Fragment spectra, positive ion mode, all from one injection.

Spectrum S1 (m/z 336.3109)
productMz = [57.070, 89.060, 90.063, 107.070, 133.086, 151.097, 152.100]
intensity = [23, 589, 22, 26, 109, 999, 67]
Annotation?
Likely Triethylene Glycol Monododecyl Ether, CCCCCCCCCCCCOCCOCCOCCO or a close isomer (C18H38O4, [M+NH4]+). RT = 5.8 min.
Candidates for C18H38O4 [M+NH4]+, with the chance of each: Triethylene Glycol Monododecyl Ether, CCCCCCCCCCCCOCCOCCOCCO, p=0.78; 2-[2-(2-dodecan-2-yloxyethoxy)ethoxy]ethanol, CCCCCCCCCCC(C)OCCOCCOCCO, p=0.05; 2-[2-(2-dodecan-3-yloxyethoxy)ethoxy]ethanol, CCCCCCCCCC(CC)OCCOCCOCCO, p=0.04; none of these, p=0.13

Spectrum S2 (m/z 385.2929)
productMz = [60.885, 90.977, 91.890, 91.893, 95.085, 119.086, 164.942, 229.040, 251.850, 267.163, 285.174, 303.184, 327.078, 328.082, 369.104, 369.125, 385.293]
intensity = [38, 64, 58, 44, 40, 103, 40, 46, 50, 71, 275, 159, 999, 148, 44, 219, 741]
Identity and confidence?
The ion is C20H42NaO5+. Another ion of the same compound would help confirm this. Much of the strong signal is not assigned to this ion. RT = 5.8 min

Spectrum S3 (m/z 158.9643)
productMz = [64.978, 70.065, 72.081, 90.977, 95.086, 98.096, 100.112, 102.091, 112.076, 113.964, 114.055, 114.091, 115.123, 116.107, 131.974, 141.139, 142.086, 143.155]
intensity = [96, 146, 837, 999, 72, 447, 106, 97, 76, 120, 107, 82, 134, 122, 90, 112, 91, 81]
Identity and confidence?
Likely inorganic or metal-containing ion. This scan alone may not settle the call. RT = 5.8 min

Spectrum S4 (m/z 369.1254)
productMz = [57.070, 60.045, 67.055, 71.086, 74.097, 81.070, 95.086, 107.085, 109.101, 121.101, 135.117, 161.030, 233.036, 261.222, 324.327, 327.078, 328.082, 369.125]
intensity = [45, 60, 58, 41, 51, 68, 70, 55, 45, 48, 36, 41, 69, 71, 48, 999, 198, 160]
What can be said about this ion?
Assigned ions: 327.078 C18H16O4P+, 233.036 C12H10O3P+, 95.086 C7H11+. Tentatively 2-Isopropylphenyl diphenyl phosphate, CC(C)c1ccccc1OP(=O)(Oc1ccccc1)Oc1ccccc1 (C21H21O4P, [M+H]+). Likely class: Organic phosphoric acids and derivatives. RT = 5.8 min.
Candidates for C21H21O4P [M+H]+, with the chance of each: 2-Isopropylphenyl diphenyl phosphate, CC(C)c1ccccc1OP(=O)(Oc1ccccc1)Oc1ccccc1, p=0.55; diphenyl (4-propan-2-ylphenyl) phosphate, CC(C)c1ccc(OP(=O)(Oc2ccccc2)Oc2ccccc2)cc1, p=0.06; diphenyl (3-propan-2-ylphenyl) phosphate, CC(C)c1cccc(OP(=O)(Oc2ccccc2)Oc2ccccc2)c1, p=0.03; none of these, p=0.36

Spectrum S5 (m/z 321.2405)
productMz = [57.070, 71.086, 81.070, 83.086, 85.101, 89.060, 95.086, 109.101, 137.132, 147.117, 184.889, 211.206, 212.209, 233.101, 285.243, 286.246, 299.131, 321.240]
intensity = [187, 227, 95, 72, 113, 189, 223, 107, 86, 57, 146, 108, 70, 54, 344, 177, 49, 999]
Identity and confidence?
Ion C18H34NaO3+, likely [M+Na]+ of C18H34O3; structure open. Another ion of the same compound would help confirm this. RT = 5.8 min

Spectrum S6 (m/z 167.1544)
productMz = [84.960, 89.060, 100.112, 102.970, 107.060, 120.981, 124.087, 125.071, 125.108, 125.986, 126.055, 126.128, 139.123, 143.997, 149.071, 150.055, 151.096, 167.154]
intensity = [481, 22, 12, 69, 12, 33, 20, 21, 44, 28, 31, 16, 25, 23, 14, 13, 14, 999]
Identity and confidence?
Tentative composition C10H19N2+. May be an in-source fragment. RT = 5.8 min

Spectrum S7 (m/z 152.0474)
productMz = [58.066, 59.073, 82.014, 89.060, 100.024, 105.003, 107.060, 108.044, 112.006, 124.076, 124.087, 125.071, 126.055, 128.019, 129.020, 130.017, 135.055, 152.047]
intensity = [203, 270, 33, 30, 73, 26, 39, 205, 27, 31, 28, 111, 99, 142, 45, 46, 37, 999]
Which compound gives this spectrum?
The ion is C6H11KNO+. Another ion of the same compound would help confirm this. RT = 5.9 min

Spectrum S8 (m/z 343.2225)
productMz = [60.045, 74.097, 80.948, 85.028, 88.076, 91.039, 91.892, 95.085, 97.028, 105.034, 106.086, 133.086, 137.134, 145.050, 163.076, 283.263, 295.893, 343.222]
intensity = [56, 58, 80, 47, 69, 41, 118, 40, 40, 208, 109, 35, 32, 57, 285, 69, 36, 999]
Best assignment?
By mass alone: 145.050 C6H9O4+, 106.086 C4H12NO2+, 88.076 C4H10NO+, 74.097 C4H12N+, 60.045 C2H6NO+. RT = 5.9 min

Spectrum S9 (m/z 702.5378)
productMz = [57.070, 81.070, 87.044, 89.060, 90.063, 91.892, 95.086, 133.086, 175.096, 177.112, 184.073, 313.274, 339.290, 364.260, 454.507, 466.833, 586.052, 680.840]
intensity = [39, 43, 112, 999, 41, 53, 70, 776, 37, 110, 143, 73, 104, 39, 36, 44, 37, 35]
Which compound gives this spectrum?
Assigned ions: 133.086 C6H13O3+, 89.060 C4H9O2+, 87.044 C4H7O2+. Tentative composition C35H76NO12+. RT = 5.9 min.
Candidates for C35H72O12 [M+NH4]+, with the chance of each: CCCCCCCCCCCCCOCCOCCOCCOCCOCCOCCOCCOCCOCCOCCOCCO, p=0.52; none of these, p=0.48

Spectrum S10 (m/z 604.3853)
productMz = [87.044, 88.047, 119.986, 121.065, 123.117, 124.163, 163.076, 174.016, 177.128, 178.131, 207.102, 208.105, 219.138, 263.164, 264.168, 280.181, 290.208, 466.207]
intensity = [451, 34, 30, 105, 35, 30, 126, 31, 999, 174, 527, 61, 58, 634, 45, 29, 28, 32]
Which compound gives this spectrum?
Main product ions: 263.164 C16H23O3+, 177.128 C12H17O+. Likely Cc1cc(CCC(=O)OCCOCCOCCOC(=O)CCc2cc(C)c(O)c(C(C)(C)C)c2)cc(C(C)(C)C)c1O (C34H50O8, [M+NH4]+). RT = 5.9 min.
Candidates for C34H50O8 [M+NH4]+, with the chance of each: Cc1cc(CCC(=O)OCCOCCOCCOC(=O)CCc2cc(C)c(O)c(C(C)(C)C)c2)cc(C(C)(C)C)c1O, p=0.85; none of these, p=0.15

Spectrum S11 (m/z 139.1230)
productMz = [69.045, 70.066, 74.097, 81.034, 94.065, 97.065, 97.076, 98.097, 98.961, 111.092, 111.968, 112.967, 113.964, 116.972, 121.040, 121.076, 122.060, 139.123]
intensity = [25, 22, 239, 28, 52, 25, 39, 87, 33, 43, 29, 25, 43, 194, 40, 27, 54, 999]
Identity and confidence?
Fragment formulas: 98.097 C6H12N+, 94.065 C6H8N+, 74.097 C4H12N+. Tentative composition C8H15N2+. RT = 5.9 min

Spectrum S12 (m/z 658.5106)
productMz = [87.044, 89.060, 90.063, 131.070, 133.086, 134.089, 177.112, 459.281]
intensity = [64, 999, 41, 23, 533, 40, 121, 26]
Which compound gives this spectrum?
Assigned ions: 177.112 C8H17O4+, 133.086 C6H13O3+, 89.060 C4H9O2+, 87.044 C4H7O2+. Ion C33H72NO11+, likely [M+NH4]+ of C33H68O11; structure open. RT = 5.9 min.
Candidates for C33H68O11 [M+NH4]+, with the chance of each: C13-Alcohol-10-ethoxylate, CCCCCCCCCCCCCOCCOCCOCCOCCOCCOCCOCCOCCOCCOCCO, p=0.23; CCCCCCCCCCCC(C)OCCOCCOCCOCCOCCOCCOCCOCCOCCOCCO, p=0.20; CC(C)CCCCCCCCCCOCCOCCOCCOCCOCCOCCOCCOCCOCCOCCO, p=0.05; none of these, p=0.52

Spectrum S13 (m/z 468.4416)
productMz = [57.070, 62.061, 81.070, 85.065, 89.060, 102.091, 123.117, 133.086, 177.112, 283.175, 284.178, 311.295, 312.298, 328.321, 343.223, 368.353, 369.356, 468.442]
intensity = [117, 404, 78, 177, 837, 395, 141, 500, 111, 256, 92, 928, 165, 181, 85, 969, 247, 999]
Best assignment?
Assigned ions: 368.353 C23H46NO2+, 311.295 C20H39O2+. [M+H]+ of C29H57NO3; a weak lead is CCCCCCCCCCCCCCCCCC(=O)OCCN1C(C)(C)CC(O)CC1(C)C or something close to it. RT = 5.9 min.
Candidates for C29H57NO3 [M+H]+, with the chance of each: CCCCCCCCCCCCCCCCCC(=O)OCCN1C(C)(C)CC(O)CC1(C)C, p=0.39; none of these, p=0.61

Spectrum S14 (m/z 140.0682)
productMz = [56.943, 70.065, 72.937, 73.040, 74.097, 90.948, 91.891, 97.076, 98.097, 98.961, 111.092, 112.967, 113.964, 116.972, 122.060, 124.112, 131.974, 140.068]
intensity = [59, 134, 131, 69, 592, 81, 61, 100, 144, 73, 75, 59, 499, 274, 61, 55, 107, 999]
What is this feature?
By mass alone: 73.040 C2H5N2O+, 70.065 C4H8N+. Possible markers: 70.065 (proline immonium). RT = 6.0 min

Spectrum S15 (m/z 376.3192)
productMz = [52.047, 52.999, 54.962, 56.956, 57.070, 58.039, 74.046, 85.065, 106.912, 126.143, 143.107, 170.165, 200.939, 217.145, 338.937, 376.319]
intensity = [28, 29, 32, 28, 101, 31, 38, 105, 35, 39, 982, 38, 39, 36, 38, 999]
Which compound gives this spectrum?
By mass alone: 143.107 C8H15O2+, 85.065 C5H9O+, 57.070 C4H9+. RT = 6.0 min

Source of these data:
Source: Homo sapiens
MS platform: Q Exactive
Study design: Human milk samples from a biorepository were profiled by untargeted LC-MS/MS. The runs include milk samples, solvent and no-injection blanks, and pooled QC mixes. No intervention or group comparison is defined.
Material: human milk
Tags: Human milk, Breastmilk
MassIVE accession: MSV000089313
